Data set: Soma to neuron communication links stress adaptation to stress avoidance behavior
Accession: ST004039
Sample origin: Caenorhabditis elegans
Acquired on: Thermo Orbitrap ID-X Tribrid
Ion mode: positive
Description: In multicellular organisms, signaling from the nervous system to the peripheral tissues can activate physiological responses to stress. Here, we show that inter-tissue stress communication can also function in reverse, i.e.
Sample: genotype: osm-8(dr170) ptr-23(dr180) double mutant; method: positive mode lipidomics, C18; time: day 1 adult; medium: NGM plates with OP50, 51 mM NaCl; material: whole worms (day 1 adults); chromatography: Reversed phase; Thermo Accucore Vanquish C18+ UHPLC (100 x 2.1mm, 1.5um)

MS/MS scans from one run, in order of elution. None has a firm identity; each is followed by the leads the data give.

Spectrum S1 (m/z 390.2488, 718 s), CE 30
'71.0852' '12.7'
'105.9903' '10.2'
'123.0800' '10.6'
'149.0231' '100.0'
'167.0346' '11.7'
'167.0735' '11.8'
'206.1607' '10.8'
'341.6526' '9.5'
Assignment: Small ions: 123.0800 C8H11O+, 71.0852 C5H11+.

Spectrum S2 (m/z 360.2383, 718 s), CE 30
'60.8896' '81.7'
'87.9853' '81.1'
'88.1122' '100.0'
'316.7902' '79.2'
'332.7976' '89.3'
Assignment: Best ion formula, uncertain: C18H34NO6+. Another ion of the same compound would help confirm this. Much of the strong signal is not assigned to this ion. The spectrum may be mixed.

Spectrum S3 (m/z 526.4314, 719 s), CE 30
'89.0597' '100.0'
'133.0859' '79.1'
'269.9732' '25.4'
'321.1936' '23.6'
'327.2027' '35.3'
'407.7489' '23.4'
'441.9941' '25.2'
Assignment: Likely formula C27H56O8 ([M+NH4]+, ion C27H60NO8+). A better scan would help confirm this. Estimated probability 0.83.
Chance of each structure for C27H56O8 [M+NH4]+: 21% CCCCCCCCCCCCCOCCOCCOCCOCCOCCOCCOCCO; 5% CCCCCCCCCCCC(C)OCCOCCOCCOCCOCCOCCOCCO (in silico); 74% other

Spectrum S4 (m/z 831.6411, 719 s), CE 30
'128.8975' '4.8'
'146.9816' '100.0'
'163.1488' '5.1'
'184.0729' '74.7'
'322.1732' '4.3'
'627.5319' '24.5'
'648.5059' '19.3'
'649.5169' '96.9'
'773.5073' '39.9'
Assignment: Best ion formula, uncertain: C46H90N2O8P+. The selected precursor is its M+2 isotope peak.

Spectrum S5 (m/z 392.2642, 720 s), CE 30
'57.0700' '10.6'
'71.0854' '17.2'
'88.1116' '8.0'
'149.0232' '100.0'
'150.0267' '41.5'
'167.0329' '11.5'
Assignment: Best ion formula, uncertain: C19H38NO7+. This spectrum alone may not be enough to confirm it. Estimated probability 0.65. The spectrum may be mixed.

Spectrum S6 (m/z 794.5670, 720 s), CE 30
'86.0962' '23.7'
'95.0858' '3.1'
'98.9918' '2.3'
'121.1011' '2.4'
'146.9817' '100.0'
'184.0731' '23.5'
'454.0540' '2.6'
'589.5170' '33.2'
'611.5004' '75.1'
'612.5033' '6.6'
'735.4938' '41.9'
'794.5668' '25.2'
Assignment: Neutral losses: C3H9N to 735.4938. Best ion formula, uncertain: C43H82NNaO8P+. Estimated probability 0.67.

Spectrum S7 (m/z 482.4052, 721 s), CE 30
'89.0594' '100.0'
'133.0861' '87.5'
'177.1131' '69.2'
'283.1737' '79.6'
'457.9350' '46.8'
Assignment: Tentatively CCCCCCCCCCCCCOCCOCCOCCOCCOCCOCCO or a related isomer (C25H52O7, [M+NH4]+).

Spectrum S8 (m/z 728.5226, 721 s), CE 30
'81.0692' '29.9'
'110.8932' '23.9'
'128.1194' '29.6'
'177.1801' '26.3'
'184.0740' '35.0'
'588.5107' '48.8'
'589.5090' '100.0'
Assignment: A weak lead: PC 32:3, C40H74NO8P, [M+H]+. Estimated probability 0.68.

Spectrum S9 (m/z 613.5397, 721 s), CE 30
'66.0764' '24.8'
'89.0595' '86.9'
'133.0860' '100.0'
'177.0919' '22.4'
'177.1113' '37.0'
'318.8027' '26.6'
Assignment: Composition C37H73O6+; not identified further. A better scan would help confirm this. Estimated probability 0.94.

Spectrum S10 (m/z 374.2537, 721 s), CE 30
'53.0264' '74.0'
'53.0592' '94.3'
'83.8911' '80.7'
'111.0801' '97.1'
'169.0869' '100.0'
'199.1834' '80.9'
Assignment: Best ion formula, uncertain: C19H36NO6+. A better scan would help confirm this. The spectrum may be mixed.

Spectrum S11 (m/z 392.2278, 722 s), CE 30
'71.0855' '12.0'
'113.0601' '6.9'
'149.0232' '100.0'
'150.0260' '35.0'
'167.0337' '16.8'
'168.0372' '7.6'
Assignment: Tentatively CCC=CCC1C(CC(=O)O)CCC1OC1OC(CO)C(O)C(O)C1O or a related isomer (C18H30O8, [M+NH4]+). This spectrum alone may not be enough to confirm it. Estimated probability 0.51. The spectrum may be mixed.
Chance of each structure for C18H30O8 [M+NH4]+: 27% CCC=CCC1C(CC(=O)O)CCC1OC1OC(CO)C(O)C(O)C1O; 4% CCC=CCC1CCC(OC2OC(CO)C(O)C(O)C2O)C1CC(=O)O; 69% other

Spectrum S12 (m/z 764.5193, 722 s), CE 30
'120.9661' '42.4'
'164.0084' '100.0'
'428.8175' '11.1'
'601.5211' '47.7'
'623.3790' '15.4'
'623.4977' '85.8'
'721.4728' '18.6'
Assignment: Neutral losses: C2H8NO4P to 623.4977. Likely formula C41H76NO8P ([M+Na]+, ion C41H76NNaO8P+).

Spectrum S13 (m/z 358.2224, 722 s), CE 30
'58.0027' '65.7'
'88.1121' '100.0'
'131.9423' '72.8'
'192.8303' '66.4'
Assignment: Best ion formula, uncertain: C18H32NO6+. Another ion of the same compound would help confirm this. Much of the strong signal is not assigned to this ion. The spectrum may be mixed.

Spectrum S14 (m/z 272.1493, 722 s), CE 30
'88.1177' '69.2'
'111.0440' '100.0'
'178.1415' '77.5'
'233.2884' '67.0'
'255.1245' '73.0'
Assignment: Best ion formula, uncertain: C13H22NO5+. A better scan would help confirm this. Much of the strong signal is not assigned to this ion.

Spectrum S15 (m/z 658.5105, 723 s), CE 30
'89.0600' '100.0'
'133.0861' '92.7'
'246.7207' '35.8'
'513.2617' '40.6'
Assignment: Likely formula C33H68O11 ([M+NH4]+, ion C33H72NO11+). Estimated probability 0.72.
Chance of each structure for C33H68O11 [M+NH4]+: 18% C13-Alcohol-10-ethoxylate, CCCCCCCCCCCCCOCCOCCOCCOCCOCCOCCOCCOCCOCCOCCO; 82% other

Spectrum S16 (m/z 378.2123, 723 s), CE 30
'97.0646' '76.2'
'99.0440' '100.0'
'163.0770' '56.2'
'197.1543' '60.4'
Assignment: Best ion formula, uncertain: C17H32NO8+. A better scan would help confirm this. Estimated probability 0.83.

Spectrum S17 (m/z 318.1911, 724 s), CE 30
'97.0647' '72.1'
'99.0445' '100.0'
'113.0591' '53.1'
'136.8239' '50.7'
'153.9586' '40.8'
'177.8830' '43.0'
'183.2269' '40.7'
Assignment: Best ion formula, uncertain: C15H28NO6+. Estimated probability 0.79.

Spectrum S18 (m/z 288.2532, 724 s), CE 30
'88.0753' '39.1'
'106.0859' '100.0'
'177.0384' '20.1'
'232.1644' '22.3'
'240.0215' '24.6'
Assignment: Likely formula C16H33NO3 ([M+H]+, ion C16H34NO3+). Estimated probability 0.88. The spectrum may be mixed.
Chance of each structure for C16H33NO3 [M+H]+: 32% Lauryl diethanolamide, CCCCCCCCCCCC(=O)N(CCO)CCO; 68% other

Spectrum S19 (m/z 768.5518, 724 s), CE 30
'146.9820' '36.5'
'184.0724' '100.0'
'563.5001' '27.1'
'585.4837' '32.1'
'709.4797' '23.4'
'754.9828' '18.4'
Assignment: Best ion formula, uncertain: C41H80NNaO8P+. Class: Glycerophospholipids. Estimated probability 0.74.
